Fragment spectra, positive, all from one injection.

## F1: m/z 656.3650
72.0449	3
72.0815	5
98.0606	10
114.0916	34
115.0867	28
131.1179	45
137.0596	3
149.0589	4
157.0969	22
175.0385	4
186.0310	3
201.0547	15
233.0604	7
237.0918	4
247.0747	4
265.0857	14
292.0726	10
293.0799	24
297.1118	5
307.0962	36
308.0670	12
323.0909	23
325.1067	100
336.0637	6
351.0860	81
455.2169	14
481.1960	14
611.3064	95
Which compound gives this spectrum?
Neutral losses: C2H7N to 611.3064. Fragments with one fitting formula: 115.0867 C5H11N2O+, 98.0606 C5H8NO+. tR 1.8 min.

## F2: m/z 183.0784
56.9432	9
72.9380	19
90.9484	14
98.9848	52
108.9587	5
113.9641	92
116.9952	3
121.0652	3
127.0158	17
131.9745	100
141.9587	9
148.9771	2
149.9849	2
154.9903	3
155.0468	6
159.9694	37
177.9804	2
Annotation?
Ion formula probably C6H16O4P+. This scan alone may not settle the call. Much of the strong signal is not assigned to this ion. tR 1.8 min.

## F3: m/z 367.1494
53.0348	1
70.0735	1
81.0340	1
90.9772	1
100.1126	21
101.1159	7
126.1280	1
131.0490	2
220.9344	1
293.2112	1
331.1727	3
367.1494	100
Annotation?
Neutral losses: HCl to 331.1727. Fragments with one fitting formula: 100.1126 C6H14N+. tR 1.9 min.

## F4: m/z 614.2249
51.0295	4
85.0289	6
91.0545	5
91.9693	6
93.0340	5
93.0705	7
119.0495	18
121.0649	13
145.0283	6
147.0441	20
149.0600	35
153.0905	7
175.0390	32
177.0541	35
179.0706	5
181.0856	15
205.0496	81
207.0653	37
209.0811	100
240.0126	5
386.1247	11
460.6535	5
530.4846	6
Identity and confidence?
Fragments with one fitting formula: 93.0705 C7H9+, 91.0545 C7H7+, 85.0289 C4H5O2+. Tentative formulas, best first: C31H36NO12+ 0.20. tR 1.9 min.

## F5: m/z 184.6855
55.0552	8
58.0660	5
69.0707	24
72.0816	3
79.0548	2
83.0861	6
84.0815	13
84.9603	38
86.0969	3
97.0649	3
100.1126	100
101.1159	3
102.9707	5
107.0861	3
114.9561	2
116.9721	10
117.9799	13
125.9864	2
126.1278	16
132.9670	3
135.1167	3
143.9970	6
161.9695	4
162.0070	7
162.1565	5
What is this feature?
No annotation. tR 1.9 min.

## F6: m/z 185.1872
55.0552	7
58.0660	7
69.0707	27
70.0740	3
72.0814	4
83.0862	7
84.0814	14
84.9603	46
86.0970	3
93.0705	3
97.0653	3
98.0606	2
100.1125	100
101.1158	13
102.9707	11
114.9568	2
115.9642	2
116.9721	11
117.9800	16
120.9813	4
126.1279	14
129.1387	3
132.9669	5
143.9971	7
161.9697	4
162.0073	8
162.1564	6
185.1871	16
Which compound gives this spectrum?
Fragments with one fitting formula: 126.1279 C8H16N+. tR 1.9 min.

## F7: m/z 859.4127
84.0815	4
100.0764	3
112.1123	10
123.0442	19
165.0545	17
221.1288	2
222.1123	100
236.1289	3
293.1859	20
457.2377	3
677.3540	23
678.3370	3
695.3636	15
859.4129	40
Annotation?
Likely O=C(CCc1ccc(O)c(O)c1)NCCCN(CCCCN(CCCNC(=O)CCc1ccc(O)c(O)c1)C(=O)CCc1ccc(O)c(O)c1)C(=O)CCc1ccc(O)c(O)c1 (C46H58N4O12, [M+H]+). Estimated probability 0.77. tR 1.9 min.
Annotated peaks: m/z 84.0815 C5H10N+ | m/z 112.1123 C7H14N+ | m/z 123.0442 C7H7O2+ from *Cc1ccc(O)c(O)c1 | m/z 165.0545 C9H9O3+ from *C(=O)CCc1ccc(O)c(O)c1 | m/z 222.1123 C12H16NO3+ from *CCCNC(=O)CCc1ccc(O)c(O)c1 | m/z 293.1859 C16H25N2O3+ | m/z 859.4129 C46H59N4O12+ (precursor)
Candidates for C46H58N4O12 [M+H]+, with the chance of each: O=C(CCc1ccc(O)c(O)c1)NCCCN(CCCCN(CCCNC(=O)CCc1ccc(O)c(O)c1)C(=O)CCc1ccc(O)c(O)c1)C(=O)CCc1ccc(O)c(O)c1: 0.77 | not listed: 0.23

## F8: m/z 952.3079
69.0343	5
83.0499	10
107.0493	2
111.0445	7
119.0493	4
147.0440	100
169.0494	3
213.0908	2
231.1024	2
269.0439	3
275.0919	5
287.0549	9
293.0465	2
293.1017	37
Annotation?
Fragments with one fitting formula: 111.0445 C6H7O2+, 83.0499 C5H7O+, 69.0343 C4H5O+. tR 1.9 min.

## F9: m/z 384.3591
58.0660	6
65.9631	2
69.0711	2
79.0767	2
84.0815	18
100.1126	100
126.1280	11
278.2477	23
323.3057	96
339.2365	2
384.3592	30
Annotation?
Ion formula probably C22H46N3O2+. Estimated probability 0.53. tR 2.0 min.
Annotated peaks: m/z 58.0660 C3H8N+ | m/z 84.0815 C5H10N+ | m/z 100.1126 C6H14N+ | m/z 126.1280 C8H16N+ | m/z 323.3057 C20H39N2O+ | m/z 384.3592 C22H46N3O2+ (precursor)

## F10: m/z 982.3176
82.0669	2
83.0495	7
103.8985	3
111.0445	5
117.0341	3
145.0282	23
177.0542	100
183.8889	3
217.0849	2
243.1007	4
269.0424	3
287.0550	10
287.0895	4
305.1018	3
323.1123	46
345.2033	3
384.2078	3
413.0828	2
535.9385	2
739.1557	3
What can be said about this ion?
Ion formula probably C44H56NO24+. Estimated probability 0.54. tR 2.0 min.
Annotated peaks: m/z 83.0495 C5H7O+ | m/z 111.0445 C6H7O2+ | m/z 145.0282 C9H5O2+ | m/z 177.0542 C10H9O3+ | m/z 243.1007 C15H15O3+ | m/z 287.0550 C15H11O6+ | m/z 323.1123 C16H19O7+

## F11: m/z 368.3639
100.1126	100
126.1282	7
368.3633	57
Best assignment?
Likely formula C22H45N3O ([M+H]+, ion C22H46N3O+). Estimated probability 0.75. tR 2.0 min.
Annotated peaks: m/z 100.1126 C6H14N+ | m/z 126.1282 C8H16N+ | m/z 368.3633 C22H46N3O+ (precursor)
Candidates for C22H45N3O [M+H]+, with the chance of each: C=CCCCCCCCC(=O)N(CCCCN(C)C)CCCCN(C)C (in silico): 0.20 | not listed: 0.80

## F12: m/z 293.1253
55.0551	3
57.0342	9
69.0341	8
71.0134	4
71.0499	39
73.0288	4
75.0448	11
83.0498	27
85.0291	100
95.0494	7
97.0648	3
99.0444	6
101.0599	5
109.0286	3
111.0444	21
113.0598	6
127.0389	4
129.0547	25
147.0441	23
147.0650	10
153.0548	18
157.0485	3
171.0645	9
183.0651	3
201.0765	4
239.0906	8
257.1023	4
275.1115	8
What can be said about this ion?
Tentative formulas, best first: C13H17N4O4+ 0.67. The first would be C13H16N4O4 as [M+H]+. Under C13H17N4O4+: assigned ions: 153.0548 C8H9O3+, 147.0650 C6H11O4+, 147.0441 C9H7O2+, 129.0547 C6H9O3+, 113.0598 C6H9O2+, 111.0444 C6H7O2+, 101.0599 C5H9O2+, 99.0444 C5H7O2+, 95.0494 C6H7O+, 85.0291 C4H5O2+, 83.0498 C5H7O+, 75.0448 C3H7O2+, 71.0499 C4H7O+, 69.0341 C4H5O+, 57.0342 C3H5O+. tR 2.1 min.

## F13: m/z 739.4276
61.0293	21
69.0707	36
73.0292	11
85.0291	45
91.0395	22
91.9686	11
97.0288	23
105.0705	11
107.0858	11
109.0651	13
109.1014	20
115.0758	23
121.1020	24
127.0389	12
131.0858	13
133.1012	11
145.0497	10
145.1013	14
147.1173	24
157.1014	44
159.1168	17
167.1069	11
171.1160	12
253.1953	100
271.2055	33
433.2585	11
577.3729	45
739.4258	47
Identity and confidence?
[M+H]+ of C39H62O13; a weak lead is Funkioside C, CC1CCC2(OC1)OC1CC3C4CC=C5CC(OC6OC(CO)C(OC7OC(CO)C(O)C(O)C7O)C(O)C6O)CCC5(C)C4CCC3(C)C1C2C or something close to it. Likely class: Steroids and steroid derivatives. Estimated probability 0.52. tR 2.1 min.
Annotated peaks: m/z 61.0293 C2H5O2+ | m/z 69.0707 C5H9+ | m/z 73.0292 C3H5O2+ | m/z 85.0291 C4H5O2+ | m/z 91.0395 C3H7O3+ | m/z 97.0288 C5H5O2+ | m/z 105.0705 C8H9+ | m/z 107.0858 C8H11+ | m/z 109.0651 C7H9O+ | m/z 109.1014 C8H13+ | m/z 115.0758 C6H11O2+ | m/z 121.1020 C9H13+ | m/z 127.0389 C6H7O3+ | m/z 131.0858 C10H11+ | m/z 133.1012 C10H13+ | m/z 145.0497 C6H9O4+ | m/z 145.1013 C11H13+ | m/z 147.1173 C11H15+ | m/z 157.1014 C12H13+ | m/z 159.1168 C12H15+ | m/z 167.1069 C10H15O2+ | m/z 253.1953 C19H25+ | m/z 271.2055 C19H27O+ | m/z 433.2585 C25H37O6+ | m/z 577.3729 C33H53O8+ | m/z 739.4258 C39H63O13+ (precursor)
Candidates, with the chance of each: Melongoside F, CC1CCC2(OC1)OC1CC3C4CC=C5CC(OC6OC(CO)C(O)C(O)C6OC6OC(CO)C(O)C(O)C6O)CCC5(C)C4CCC3(C)C1C2C as [M+H]+: 0.10 | Funkioside C, CC1CCC2(OC1)OC1CC3C4CC=C5CC(OC6OC(CO)C(OC7OC(CO)C(O)C(O)C7O)C(O)C6O)CCC5(C)C4CCC3(C)C1C2C as [M+H]+: 0.05 | CC(CCC1(O)OC2CC3C4CC=C5CC(OC6OC(CO)C(O)C(O)C6O)CCC5(C)C4CCC3(C)C2C1C)COC1OC(CO)C(O)C(O)C1O as [M+H-H2O]+: 0.05 | not listed: 0.80

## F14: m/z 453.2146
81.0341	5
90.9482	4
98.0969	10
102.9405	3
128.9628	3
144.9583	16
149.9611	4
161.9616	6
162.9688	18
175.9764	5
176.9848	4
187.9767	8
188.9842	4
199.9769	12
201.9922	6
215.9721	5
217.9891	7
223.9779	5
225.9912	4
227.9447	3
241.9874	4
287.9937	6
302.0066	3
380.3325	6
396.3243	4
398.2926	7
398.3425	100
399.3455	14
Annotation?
Fragments with one fitting formula: 98.0969 C6H12N+, 81.0341 C5H5O+. tR 2.2 min.

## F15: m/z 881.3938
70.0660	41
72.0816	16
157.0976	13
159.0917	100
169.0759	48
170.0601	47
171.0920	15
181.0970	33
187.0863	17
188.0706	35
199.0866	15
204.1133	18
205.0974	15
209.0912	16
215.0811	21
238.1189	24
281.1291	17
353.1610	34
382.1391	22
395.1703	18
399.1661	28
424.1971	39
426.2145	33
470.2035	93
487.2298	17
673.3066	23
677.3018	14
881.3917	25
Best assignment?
Fragments with one fitting formula: 171.0920 C11H11N2+, 159.0917 C10H11N2+, 157.0976 C7H13N2O2+, 72.0816 C4H10N+, 70.0660 C4H8N+. Often a marker: 159.0917 (tryptophan immonium), 70.0660 (proline immonium); isomers are possible. tR 2.2 min.

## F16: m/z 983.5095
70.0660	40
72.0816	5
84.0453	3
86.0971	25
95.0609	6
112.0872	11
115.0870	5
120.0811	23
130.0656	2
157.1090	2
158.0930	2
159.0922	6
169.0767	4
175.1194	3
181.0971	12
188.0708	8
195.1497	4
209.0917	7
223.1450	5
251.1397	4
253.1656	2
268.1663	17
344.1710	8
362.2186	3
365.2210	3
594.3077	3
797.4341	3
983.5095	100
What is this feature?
Ion formula probably C49H67N12O10+. Estimated probability 0.58. tR 2.2 min.
Annotated peaks: m/z 70.0660 C4H8N+ | m/z 72.0816 C4H10N+ | m/z 84.0453 C4H6NO+ | m/z 86.0971 C5H12N+ | m/z 95.0609 C5H7N2+ | m/z 112.0872 C5H10N3+ | m/z 115.0870 C5H11N2O+ | m/z 120.0811 C8H10N+ | m/z 130.0656 C9H8N+ | m/z 157.1090 C6H13N4O+ | m/z 158.0930 C6H12N3O2+ | m/z 159.0922 C10H11N2+ | m/z 169.0767 C11H9N2+ | m/z 175.1194 C6H15N4O2+ | m/z 181.0971 C9H13N2O2+ | m/z 188.0708 C11H10NO2+ | m/z 195.1497 C11H19N2O+ | m/z 209.0917 C10H13N2O3+ | m/z 223.1450 C12H19N2O2+ | m/z 251.1397 C13H19N2O3+ | m/z 268.1663 C13H22N3O3+ | m/z 983.5095 C49H67N12O10+ (precursor)

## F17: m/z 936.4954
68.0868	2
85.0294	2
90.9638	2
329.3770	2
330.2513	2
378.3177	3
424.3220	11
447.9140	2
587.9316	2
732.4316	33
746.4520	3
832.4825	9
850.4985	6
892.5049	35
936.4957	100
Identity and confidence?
Neutral losses: CO2 to 892.5049, C3H2O3 to 850.4985. Fragments with one fitting formula: 85.0294 C4H5O2+. tR 2.3 min.

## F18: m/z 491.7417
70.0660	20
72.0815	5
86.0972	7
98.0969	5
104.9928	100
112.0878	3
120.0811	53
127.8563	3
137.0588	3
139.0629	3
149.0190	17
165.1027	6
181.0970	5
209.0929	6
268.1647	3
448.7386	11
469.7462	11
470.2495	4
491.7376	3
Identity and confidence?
Neutral losses: HNCO to 448.7386. Fragments with one fitting formula: 165.1027 C9H13N2O+, 120.0811 C8H10N+, 98.0969 C6H12N+, 86.0972 C5H12N+, 72.0815 C4H10N+, 70.0660 C4H8N+. Often a marker: 120.0811 (phenylalanine immonium), 70.0660 (proline immonium); isomers are possible. tR 2.3 min.

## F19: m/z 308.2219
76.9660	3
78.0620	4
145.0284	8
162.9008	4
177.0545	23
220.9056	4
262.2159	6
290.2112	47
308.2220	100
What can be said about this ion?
Tentatively O=C(O)CC1(CN2CC3(CCCCC3)CC2=O)CCCCC1 (C18H29NO3, [M+H]+). Estimated probability 0.59. tR 2.3 min.
Annotated peaks: m/z 145.0284 C9H5O2+ | m/z 262.2159 C17H28NO+ | m/z 290.2112 C18H28NO2+ | m/z 308.2220 C18H30NO3+ (precursor)
Candidates for C18H29NO3 [M+H]+, with the chance of each: O=C(O)CC1(CN2CC3(CCCCC3)CC2=O)CCCCC1: 0.59 | not listed: 0.41

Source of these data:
Source: Solanum tuberosum
Mass spectrometer: Orbitrap
Sample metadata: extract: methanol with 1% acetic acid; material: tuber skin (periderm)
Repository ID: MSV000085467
